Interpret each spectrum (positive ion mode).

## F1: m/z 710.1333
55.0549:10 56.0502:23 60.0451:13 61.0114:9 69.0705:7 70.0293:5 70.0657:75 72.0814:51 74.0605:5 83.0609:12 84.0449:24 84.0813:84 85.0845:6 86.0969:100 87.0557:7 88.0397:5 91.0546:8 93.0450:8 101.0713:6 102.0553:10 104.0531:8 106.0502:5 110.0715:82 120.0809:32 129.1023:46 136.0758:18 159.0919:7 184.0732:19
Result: Low-mass fragments fit 159.0919 C10H11N2+, 120.0809 C8H10N+, 110.0715 C5H8N3+, 106.0502 C3H8NO3+, 102.0553 C4H8NO2+, 101.0713 C4H9N2O+, 93.0450 C5H5N2+, 91.0546 C7H7+, 88.0397 C3H6NO2+, 87.0557 C3H7N2O+, 86.0969 C5H12N+, 84.0813 C5H10N+, 84.0449 C4H6NO+, 83.0609 C4H7N2+, 74.0605 C3H8NO+, 72.0814 C4H10N+, 70.0657 C4H8N+, 70.0293 C3H4NO+, 69.0705 C5H9+, 60.0451 C2H6NO+, 56.0502 C3H6N+, 55.0549 C4H7+. Commonly read as 120.0809 (phenylalanine immonium), 110.0715 (histidine immonium), 84.0813 (lysine or pipecolate immonium), though other structures fit. Elutes at 2.7 min.

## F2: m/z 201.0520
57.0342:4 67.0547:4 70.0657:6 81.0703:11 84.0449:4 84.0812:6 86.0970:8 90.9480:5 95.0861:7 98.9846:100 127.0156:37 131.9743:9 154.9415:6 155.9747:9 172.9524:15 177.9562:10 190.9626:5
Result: Tentative composition C5H14O6P+. Confidence 0.65. Elutes at 0.6 min.
Annotated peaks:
57.0342 C3H5O+
67.0547 C5H7+
98.9846 H4O4P+
127.0156 C2H8O4P+ (loss of C3H6O2)
Candidates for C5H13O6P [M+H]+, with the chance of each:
0.30 1,3-dihydroxypropan-2-yl ethyl hydrogen phosphate, CCOP(=O)(O)OC(CO)CO
0.27 2,3-dihydroxypropyl ethyl hydrogen phosphate, CCOP(=O)(O)OCC(O)CO
0.43 something else

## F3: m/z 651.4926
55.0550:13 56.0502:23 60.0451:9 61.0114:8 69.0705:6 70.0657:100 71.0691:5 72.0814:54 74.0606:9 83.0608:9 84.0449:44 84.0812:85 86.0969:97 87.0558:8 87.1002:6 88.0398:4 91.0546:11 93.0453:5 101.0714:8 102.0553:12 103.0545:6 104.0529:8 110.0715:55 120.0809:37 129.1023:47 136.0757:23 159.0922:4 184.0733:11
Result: Low-mass fragments fit 120.0809 C8H10N+, 110.0715 C5H8N3+, 103.0545 C8H7+, 102.0553 C4H8NO2+, 101.0714 C4H9N2O+, 91.0546 C7H7+, 87.0558 C3H7N2O+, 86.0969 C5H12N+, 84.0812 C5H10N+, 84.0449 C4H6NO+, 83.0608 C4H7N2+, 74.0606 C3H8NO+, 72.0814 C4H10N+, 70.0657 C4H8N+, 69.0705 C5H9+, 60.0451 C2H6NO+, 56.0502 C3H6N+, 55.0550 C4H7+. Commonly read as 120.0809 (phenylalanine immonium), 110.0715 (histidine immonium), 84.0812 (lysine or pipecolate immonium), though other structures fit. Tentative formulas, best first: C37H67N2O7+ 0.50. Elutes at 2.5 min.

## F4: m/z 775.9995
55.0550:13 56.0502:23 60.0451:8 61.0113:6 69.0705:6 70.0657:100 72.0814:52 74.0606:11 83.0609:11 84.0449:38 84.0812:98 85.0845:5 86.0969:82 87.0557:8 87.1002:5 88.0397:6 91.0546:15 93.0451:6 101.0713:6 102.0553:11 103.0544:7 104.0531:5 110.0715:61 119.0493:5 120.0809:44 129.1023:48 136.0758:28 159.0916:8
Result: Low-mass fragments fit 159.0916 C10H11N2+, 120.0809 C8H10N+, 110.0715 C5H8N3+, 103.0544 C8H7+, 102.0553 C4H8NO2+, 101.0713 C4H9N2O+, 93.0451 C5H5N2+, 91.0546 C7H7+, 88.0397 C3H6NO2+, 87.0557 C3H7N2O+, 86.0969 C5H12N+, 84.0812 C5H10N+, 84.0449 C4H6NO+, 83.0609 C4H7N2+, 74.0606 C3H8NO+, 72.0814 C4H10N+, 70.0657 C4H8N+, 69.0705 C5H9+, 60.0451 C2H6NO+, 56.0502 C3H6N+, 55.0550 C4H7+. Commonly read as 120.0809 (phenylalanine immonium), 110.0715 (histidine immonium), 91.0546 (benzyl or tropylium), though other structures fit. Elutes at 2.4 min.

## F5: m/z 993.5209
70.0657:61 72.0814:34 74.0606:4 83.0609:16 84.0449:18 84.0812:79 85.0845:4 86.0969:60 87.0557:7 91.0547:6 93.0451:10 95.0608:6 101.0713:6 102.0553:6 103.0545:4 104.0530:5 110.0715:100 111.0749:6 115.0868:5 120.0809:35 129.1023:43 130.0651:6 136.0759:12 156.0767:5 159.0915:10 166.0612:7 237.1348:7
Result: Low-mass fragments fit 159.0915 C10H11N2+, 130.0651 C9H8N+, 120.0809 C8H10N+, 115.0868 C5H11N2O+, 110.0715 C5H8N3+, 102.0553 C4H8NO2+, 101.0713 C4H9N2O+, 95.0608 C5H7N2+, 93.0451 C5H5N2+, 91.0547 C7H7+, 87.0557 C3H7N2O+, 86.0969 C5H12N+, 84.0812 C5H10N+, 84.0449 C4H6NO+, 83.0609 C4H7N2+, 72.0814 C4H10N+, 70.0657 C4H8N+. Commonly read as 120.0809 (phenylalanine immonium), 110.0715 (histidine immonium), 86.0969 (leucine or isoleucine immonium), though other structures fit. Elutes at 2.5 min.

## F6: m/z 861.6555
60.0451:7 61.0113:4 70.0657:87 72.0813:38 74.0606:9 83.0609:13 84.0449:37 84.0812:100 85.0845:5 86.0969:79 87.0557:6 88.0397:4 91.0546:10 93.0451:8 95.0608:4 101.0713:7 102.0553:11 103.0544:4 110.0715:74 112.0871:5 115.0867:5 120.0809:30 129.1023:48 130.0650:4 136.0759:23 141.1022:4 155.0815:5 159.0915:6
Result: Low-mass fragments fit 159.0915 C10H11N2+, 120.0809 C8H10N+, 110.0715 C5H8N3+, 102.0553 C4H8NO2+, 101.0713 C4H9N2O+, 93.0451 C5H5N2+, 91.0546 C7H7+, 87.0557 C3H7N2O+, 86.0969 C5H12N+, 84.0812 C5H10N+, 84.0449 C4H6NO+, 83.0609 C4H7N2+, 74.0606 C3H8NO+, 72.0813 C4H10N+, 70.0657 C4H8N+, 60.0451 C2H6NO+. Commonly read as 120.0809 (phenylalanine immonium), 110.0715 (histidine immonium), 86.0969 (leucine or isoleucine immonium), though other structures fit. Elutes at 2.4 min.

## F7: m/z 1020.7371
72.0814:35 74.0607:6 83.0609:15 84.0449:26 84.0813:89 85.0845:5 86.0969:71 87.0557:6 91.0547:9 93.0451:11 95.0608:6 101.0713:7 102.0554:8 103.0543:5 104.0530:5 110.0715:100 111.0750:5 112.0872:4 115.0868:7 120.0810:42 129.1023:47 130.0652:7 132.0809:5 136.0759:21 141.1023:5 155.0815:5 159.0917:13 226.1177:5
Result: Low-mass fragments fit 159.0917 C10H11N2+, 130.0652 C9H8N+, 120.0810 C8H10N+, 115.0868 C5H11N2O+, 110.0715 C5H8N3+, 102.0554 C4H8NO2+, 101.0713 C4H9N2O+, 95.0608 C5H7N2+, 93.0451 C5H5N2+, 91.0547 C7H7+, 87.0557 C3H7N2O+, 86.0969 C5H12N+, 84.0813 C5H10N+, 84.0449 C4H6NO+, 83.0609 C4H7N2+, 74.0607 C3H8NO+, 72.0814 C4H10N+. Commonly read as 120.0810 (phenylalanine immonium), 110.0715 (histidine immonium), 86.0969 (leucine or isoleucine immonium), though other structures fit. Elutes at 2.5 min.

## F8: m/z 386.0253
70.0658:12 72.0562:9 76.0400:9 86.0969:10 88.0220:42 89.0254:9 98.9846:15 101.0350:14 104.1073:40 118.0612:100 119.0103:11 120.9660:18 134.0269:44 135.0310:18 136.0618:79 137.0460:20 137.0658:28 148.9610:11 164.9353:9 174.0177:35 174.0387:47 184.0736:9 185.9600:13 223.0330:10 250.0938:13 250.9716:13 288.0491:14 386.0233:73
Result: Neutral losses: H3PO4 to 288.0491. Low-mass fragments fit 104.1073 C5H14NO+, 101.0350 C3H5N2O2+, 86.0969 C5H12N+, 76.0400 C2H6NO2+, 70.0658 C4H8N+. Commonly read as 104.1073 (choline), though other structures fit. Elutes at 0.3 min.

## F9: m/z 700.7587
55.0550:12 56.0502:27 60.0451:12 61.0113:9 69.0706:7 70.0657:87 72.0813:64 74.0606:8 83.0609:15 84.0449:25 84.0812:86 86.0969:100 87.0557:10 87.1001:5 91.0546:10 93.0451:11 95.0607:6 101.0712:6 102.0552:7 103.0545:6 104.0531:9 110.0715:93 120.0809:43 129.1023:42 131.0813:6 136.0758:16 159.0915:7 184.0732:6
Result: Low-mass fragments fit 159.0915 C10H11N2+, 131.0813 C5H11N2O2+, 120.0809 C8H10N+, 110.0715 C5H8N3+, 103.0545 C8H7+, 102.0552 C4H8NO2+, 101.0712 C4H9N2O+, 95.0607 C5H7N2+, 93.0451 C5H5N2+, 91.0546 C7H7+, 87.0557 C3H7N2O+, 86.0969 C5H12N+, 84.0812 C5H10N+, 84.0449 C4H6NO+, 83.0609 C4H7N2+, 74.0606 C3H8NO+, 72.0813 C4H10N+, 70.0657 C4H8N+, 69.0706 C5H9+, 60.0451 C2H6NO+, 56.0502 C3H6N+, 55.0550 C4H7+. Commonly read as 120.0809 (phenylalanine immonium), 110.0715 (histidine immonium), 84.0812 (lysine or pipecolate immonium), though other structures fit. Elutes at 2.6 min.

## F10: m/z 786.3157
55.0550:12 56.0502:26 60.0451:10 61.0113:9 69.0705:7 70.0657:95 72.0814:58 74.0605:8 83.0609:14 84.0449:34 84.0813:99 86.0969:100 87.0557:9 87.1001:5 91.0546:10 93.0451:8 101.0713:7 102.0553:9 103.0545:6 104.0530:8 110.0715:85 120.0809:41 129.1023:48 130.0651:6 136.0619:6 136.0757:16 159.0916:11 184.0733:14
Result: Low-mass fragments fit 159.0916 C10H11N2+, 130.0651 C9H8N+, 120.0809 C8H10N+, 110.0715 C5H8N3+, 103.0545 C8H7+, 102.0553 C4H8NO2+, 101.0713 C4H9N2O+, 93.0451 C5H5N2+, 91.0546 C7H7+, 87.0557 C3H7N2O+, 86.0969 C5H12N+, 84.0813 C5H10N+, 84.0449 C4H6NO+, 83.0609 C4H7N2+, 74.0605 C3H8NO+, 72.0814 C4H10N+, 70.0657 C4H8N+, 69.0705 C5H9+, 60.0451 C2H6NO+, 56.0502 C3H6N+, 55.0550 C4H7+. Commonly read as 120.0809 (phenylalanine immonium), 110.0715 (histidine immonium), 84.0813 (lysine or pipecolate immonium), though other structures fit. Elutes at 2.6 min.

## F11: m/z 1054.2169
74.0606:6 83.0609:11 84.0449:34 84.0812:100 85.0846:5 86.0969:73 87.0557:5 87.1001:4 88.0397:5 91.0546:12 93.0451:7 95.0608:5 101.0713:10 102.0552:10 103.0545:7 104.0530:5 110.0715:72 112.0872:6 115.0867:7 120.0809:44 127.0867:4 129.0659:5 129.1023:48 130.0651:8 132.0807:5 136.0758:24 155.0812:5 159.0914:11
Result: Low-mass fragments fit 159.0914 C10H11N2+, 130.0651 C9H8N+, 120.0809 C8H10N+, 115.0867 C5H11N2O+, 112.0872 C5H10N3+, 110.0715 C5H8N3+, 103.0545 C8H7+, 102.0552 C4H8NO2+, 101.0713 C4H9N2O+, 93.0451 C5H5N2+, 91.0546 C7H7+, 88.0397 C3H6NO2+, 87.0557 C3H7N2O+, 86.0969 C5H12N+, 84.0812 C5H10N+, 84.0449 C4H6NO+, 83.0609 C4H7N2+, 74.0606 C3H8NO+. Commonly read as 120.0809 (phenylalanine immonium), 110.0715 (histidine immonium), 86.0969 (leucine or isoleucine immonium), though other structures fit. Elutes at 2.5 min.

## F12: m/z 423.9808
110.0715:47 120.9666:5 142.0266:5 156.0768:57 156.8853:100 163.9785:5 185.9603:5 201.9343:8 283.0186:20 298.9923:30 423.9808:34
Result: Low-mass fragments fit 156.0768 C6H10N3O2+, 110.0715 C5H8N3+. Commonly read as 110.0715 (histidine immonium), though other structures fit. Elutes at 0.3 min.

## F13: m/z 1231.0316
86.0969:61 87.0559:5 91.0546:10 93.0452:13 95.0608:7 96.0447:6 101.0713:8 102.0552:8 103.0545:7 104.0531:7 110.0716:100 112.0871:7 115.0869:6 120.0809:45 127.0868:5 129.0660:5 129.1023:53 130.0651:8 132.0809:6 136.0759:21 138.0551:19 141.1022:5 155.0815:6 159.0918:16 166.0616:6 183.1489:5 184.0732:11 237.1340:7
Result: Low-mass fragments fit 159.0918 C10H11N2+, 132.0809 C9H10N+, 130.0651 C9H8N+, 129.0660 C5H9N2O2+, 120.0809 C8H10N+, 115.0869 C5H11N2O+, 112.0871 C5H10N3+, 110.0716 C5H8N3+, 103.0545 C8H7+, 102.0552 C4H8NO2+, 101.0713 C4H9N2O+, 96.0447 C5H6NO+, 95.0608 C5H7N2+, 93.0452 C5H5N2+, 91.0546 C7H7+, 87.0559 C3H7N2O+, 86.0969 C5H12N+. Commonly read as 159.0918 (tryptophan immonium), 120.0809 (phenylalanine immonium), 110.0716 (histidine immonium), though other structures fit. Elutes at 2.6 min.

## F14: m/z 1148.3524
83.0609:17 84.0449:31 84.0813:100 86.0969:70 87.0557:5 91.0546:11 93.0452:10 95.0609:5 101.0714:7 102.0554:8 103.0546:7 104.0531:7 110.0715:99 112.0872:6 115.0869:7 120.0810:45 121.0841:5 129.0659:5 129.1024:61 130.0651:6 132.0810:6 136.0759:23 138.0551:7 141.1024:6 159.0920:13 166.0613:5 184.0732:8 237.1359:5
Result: Low-mass fragments fit 159.0920 C10H11N2+, 132.0810 C9H10N+, 130.0651 C9H8N+, 129.0659 C5H9N2O2+, 120.0810 C8H10N+, 115.0869 C5H11N2O+, 112.0872 C5H10N3+, 110.0715 C5H8N3+, 103.0546 C8H7+, 102.0554 C4H8NO2+, 101.0714 C4H9N2O+, 93.0452 C5H5N2+, 91.0546 C7H7+, 87.0557 C3H7N2O+, 86.0969 C5H12N+, 84.0813 C5H10N+, 84.0449 C4H6NO+, 83.0609 C4H7N2+. Commonly read as 120.0810 (phenylalanine immonium), 110.0715 (histidine immonium), 84.0813 (lysine or pipecolate immonium), though other structures fit. Elutes at 2.6 min.

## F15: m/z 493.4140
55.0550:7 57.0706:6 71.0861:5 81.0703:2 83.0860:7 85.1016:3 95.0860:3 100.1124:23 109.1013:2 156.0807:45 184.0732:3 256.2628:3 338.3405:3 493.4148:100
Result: Ion C33H53N2O+, likely [M]+ of C33H53N2O; structure open. Class: Pyridines and derivatives. Confidence 0.85. Elutes at 3.0 min.
Annotated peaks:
55.0550 C4H7+
57.0706 C4H9+
71.0861 C5H11+
81.0703 C6H9+
83.0860 C6H11+
85.1016 C6H13+
95.0860 C7H11+
100.1124 C6H14N+
109.1013 C8H13+
156.0807 C11H10N+
256.2628 C16H34NO+
493.4148 C33H53N2O+ precursor

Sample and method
Organism: Golden Syrian hamster
MS platform: Q Exactive Plus
Method: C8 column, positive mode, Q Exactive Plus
Material: spleen
Treatment: no antibiotics
Health: infected with Leishmania donovani
Title: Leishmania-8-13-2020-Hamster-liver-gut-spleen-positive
